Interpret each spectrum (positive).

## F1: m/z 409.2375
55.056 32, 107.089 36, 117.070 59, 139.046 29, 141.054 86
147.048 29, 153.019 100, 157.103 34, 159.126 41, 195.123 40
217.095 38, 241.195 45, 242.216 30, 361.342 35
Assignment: Fragments with one fitting formula: 117.070 C9H9+. It comes off at 11.8 min.

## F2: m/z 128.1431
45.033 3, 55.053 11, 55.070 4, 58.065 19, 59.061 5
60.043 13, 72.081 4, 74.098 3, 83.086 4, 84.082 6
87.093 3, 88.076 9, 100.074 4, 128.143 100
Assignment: The ion is C8H18N+. A better scan would help confirm this. It comes off at 15.8 min.

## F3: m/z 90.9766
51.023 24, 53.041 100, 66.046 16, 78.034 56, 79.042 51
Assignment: No annotation. It comes off at 16.0 min.

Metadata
Species: Dictyotales
Instrument: UHPLC-ESI-MS qTof
Study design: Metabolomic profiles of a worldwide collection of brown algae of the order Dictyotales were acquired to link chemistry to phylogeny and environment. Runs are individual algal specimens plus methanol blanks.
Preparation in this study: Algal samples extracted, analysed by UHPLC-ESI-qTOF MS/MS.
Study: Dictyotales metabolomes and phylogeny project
